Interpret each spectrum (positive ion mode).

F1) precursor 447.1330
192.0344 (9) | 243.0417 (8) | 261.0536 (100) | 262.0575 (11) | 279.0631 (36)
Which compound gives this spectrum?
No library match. Tentative formulas, best first: C20H23N4O6S+, score 0.26. RT 1.5 min.

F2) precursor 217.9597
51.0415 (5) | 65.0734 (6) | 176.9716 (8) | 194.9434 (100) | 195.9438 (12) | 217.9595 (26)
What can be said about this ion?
Likely inorganic or metal-containing ion. RT 2.3 min.

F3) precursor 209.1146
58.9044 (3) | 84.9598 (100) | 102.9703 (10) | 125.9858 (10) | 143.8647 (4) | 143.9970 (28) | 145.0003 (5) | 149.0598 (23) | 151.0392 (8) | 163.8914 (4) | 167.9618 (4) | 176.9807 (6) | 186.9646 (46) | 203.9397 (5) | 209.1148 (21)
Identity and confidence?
Tentative composition C10H18NaO3+. The call may need more than this one scan. Some main peaks are unassigned, so the spectrum may be mixed. RT 2.9 min.

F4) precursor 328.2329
89.0597 (100) C4H9O2+ | 133.0858 (68) C6H13O3+ | 166.8723 (6) | 177.1124 (26) C8H17O4+ | 208.8833 (6) | 226.8940 (28) | 230.8560 (6) | 254.8865 (7) | 264.8729 (38) | 282.8828 (14) | 283.1751 (87) C12H27O7+ | 284.1780 (11) | 326.1854 (6)
What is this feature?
Tentative composition C14H34NO7+. Likely class: Organooxygen compounds. RT 3.2 min.
Structure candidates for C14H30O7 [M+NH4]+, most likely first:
CCOCCOCCOCCOCCOCCOCCO: 28%
CCC(O)COCCOCCOCCOCCOCCO: 7%
something else: 65%

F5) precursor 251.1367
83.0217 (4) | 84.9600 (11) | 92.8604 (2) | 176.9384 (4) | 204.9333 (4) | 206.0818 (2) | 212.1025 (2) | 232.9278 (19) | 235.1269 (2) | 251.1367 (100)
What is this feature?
Likely inorganic or metal-containing ion. RT 3.5 min.

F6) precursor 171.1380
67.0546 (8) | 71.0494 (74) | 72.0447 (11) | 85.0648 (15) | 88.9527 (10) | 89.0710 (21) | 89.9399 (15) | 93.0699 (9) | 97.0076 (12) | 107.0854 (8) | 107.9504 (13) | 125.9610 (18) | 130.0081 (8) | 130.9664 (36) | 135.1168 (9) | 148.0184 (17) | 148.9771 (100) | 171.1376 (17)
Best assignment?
Ion formula C10H19O2+; adduct and structure open. Some main peaks are unassigned, so the spectrum may be mixed. RT 3.6 min.

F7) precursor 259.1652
75.0440 (5) C3H7O2+ | 79.0545 (5) C6H7+ | 85.0399 (10) C3H5N2O+ | 96.9080 (5) | 97.0396 (82) C4H5N2O+ | 124.1118 (6) C8H14N+ | 146.1887 (5) | 167.1179 (100) C9H15N2O+ | 171.8791 (6) | 172.9409 (5) | 236.9227 (5)
What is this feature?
C12H23N2O4+; most likely C12H22N2O4 as [M+H]+. No structure assigned. RT 3.8 min.

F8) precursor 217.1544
60.0448 (6) C2H6NO+ | 61.0399 (7) | 100.1120 (100) C6H14N+ | 101.1159 (4) | 128.9511 (5) | 142.1228 (4) C8H16NO+ | 143.1180 (25) C7H15N2O+ | 170.0751 (4) | 176.9716 (8) | 194.9426 (26) | 217.1546 (30) precursor
What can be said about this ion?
Tentative composition C10H21N2O3+. RT 3.9 min.

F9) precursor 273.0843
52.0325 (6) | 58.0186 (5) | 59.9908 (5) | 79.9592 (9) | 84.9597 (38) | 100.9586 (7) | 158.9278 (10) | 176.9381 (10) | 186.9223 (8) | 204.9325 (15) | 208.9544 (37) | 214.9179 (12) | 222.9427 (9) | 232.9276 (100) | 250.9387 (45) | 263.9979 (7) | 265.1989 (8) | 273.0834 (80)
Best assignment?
Likely inorganic or metal-containing ion. RT 4.4 min.

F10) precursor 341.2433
80.9479 (16) | 214.1662 (3) | 227.1385 (7) C11H19N2O3+ | 267.2076 (5) C15H27N2O2+ | 309.2162 (78) C17H29N2O3+ | 310.2209 (8) | 341.2442 (100) precursor
What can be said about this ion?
Tentative composition C18H33N2O4+. RT 5.2 min.

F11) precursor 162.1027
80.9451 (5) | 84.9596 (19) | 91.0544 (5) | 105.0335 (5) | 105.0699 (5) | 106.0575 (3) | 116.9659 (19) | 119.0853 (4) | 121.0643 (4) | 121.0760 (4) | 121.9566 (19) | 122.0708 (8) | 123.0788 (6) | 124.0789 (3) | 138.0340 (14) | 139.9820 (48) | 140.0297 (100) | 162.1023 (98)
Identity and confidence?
Tentative composition C9H12N3+. The call may need more than this one scan. Some main peaks are unassigned, so the spectrum may be mixed. RT 6.0 min.

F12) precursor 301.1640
55.0183 (34) C3H3O+ | 113.0596 (100) C6H9O2+ | 236.9202 (10) | 237.9070 (23) | 254.9313 (7) | 255.9199 (3) | 282.2784 (15)
Which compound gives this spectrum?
Tentative composition C15H25O6+. This ion alone may not settle the call. RT 6.4 min.

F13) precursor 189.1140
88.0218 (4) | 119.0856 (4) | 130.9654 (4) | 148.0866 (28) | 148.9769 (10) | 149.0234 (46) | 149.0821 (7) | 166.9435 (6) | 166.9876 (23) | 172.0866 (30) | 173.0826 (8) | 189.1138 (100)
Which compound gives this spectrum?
Ion formula C10H13N4+; adduct and structure open. A better scan would help confirm this. RT 7.0 min.

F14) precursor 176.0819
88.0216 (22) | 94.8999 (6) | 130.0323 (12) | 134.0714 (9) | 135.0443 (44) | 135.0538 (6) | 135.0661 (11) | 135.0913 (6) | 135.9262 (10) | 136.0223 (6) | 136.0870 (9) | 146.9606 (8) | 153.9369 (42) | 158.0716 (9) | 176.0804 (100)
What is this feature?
Tentative composition C9H10N3O+. RT 7.3 min.

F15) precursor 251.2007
51.0706 (4) | 57.0340 (30) C3H5O+ | 57.0704 (25) C4H9+ | 67.0466 (4) | 74.9541 (5) | 80.9483 (6) | 81.0698 (5) C6H9+ | 83.0856 (27) C6H11+ | 95.0856 (10) C7H11+ | 121.1012 (7) C9H13+ | 135.1171 (7) C10H15+ | 139.0757 (39) C8H11O2+ | 139.8869 (7) | 167.1424 (6) C11H19O+ | 195.1379 (100) C12H19O2+ | 204.9287 (9) | 251.2011 (13) precursor
Annotation?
C16H27O2+; most likely C16H26O2 as [M+H]+. No structure assigned. RT 7.5 min.
Structure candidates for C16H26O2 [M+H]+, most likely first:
2,6-ditert-butyl-4-methoxy-4-methylcyclohexa-2,5-dien-1-one, COC1(C)C=C(C(C)(C)C)C(=O)C(C(C)(C)C)=C1: 10%
1,4-ditert-butyl-2,5-dimethoxybenzene, COc1cc(C(C)(C)C)c(OC)cc1C(C)(C)C: 6%
something else: 84%

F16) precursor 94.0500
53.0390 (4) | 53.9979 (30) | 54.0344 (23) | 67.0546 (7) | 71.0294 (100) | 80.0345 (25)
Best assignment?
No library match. Formula: undetermined. RT 8.3 min.

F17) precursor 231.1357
86.8624 (20) | 125.0823 (18) C5H9N4+ | 148.0868 (90) C8H10N3+ | 149.0714 (25) | 149.0823 (81) C7H9N4+ | 185.1071 (18) | 189.1132 (100) C10H13N4+ | 190.0956 (21) C8H10N6+• | 190.1100 (22) | 231.1377 (88) precursor
Which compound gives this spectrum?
Tentative composition C11H15N6+. RT 8.5 min.
Structure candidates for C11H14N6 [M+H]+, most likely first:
Cc1cc(Nc2nc(C)cc(C)n2)nc(N)n1 (in silico): 12%
Cc1cc(Nc2cc(C3CC3)[nH]n2)nc(N)n1: 4%
something else: 84%

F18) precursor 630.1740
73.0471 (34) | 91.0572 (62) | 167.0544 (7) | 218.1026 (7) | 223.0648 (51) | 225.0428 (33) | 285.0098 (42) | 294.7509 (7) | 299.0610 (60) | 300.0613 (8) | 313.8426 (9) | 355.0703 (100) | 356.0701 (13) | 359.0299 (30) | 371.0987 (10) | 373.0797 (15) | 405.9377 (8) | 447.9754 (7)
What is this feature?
Likely siloxane background ion. RT 8.6 min.

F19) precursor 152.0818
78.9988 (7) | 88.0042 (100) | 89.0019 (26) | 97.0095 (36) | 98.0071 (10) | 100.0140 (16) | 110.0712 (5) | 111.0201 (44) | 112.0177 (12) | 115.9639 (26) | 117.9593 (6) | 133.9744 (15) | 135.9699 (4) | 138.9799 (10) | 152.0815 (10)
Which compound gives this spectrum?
Tentative composition C7H10N3O+. The call may need more than this one scan. Some main peaks are unassigned, so the spectrum may be mixed. RT 9.1 min.

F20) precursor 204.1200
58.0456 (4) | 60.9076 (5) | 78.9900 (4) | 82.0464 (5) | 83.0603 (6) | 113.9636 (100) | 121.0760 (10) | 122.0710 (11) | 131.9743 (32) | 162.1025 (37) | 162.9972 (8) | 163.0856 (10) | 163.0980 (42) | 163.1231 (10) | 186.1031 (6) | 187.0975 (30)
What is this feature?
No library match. Formula: undetermined. RT 10.7 min.

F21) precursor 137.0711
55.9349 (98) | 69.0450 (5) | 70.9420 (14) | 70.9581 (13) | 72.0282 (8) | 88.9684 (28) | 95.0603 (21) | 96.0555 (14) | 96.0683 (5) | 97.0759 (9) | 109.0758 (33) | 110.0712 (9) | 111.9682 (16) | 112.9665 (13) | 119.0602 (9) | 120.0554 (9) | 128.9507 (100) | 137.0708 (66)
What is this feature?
Tentative composition C7H9N2O+. RT 12.0 min.

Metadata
Source given for the study: food fermentation metagenome
Acquired on: Q Exactive
Preparation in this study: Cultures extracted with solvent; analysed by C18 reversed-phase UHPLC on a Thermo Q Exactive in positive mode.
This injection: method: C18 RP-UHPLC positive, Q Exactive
Dataset: cheese cultures - Jan 2018
Accession: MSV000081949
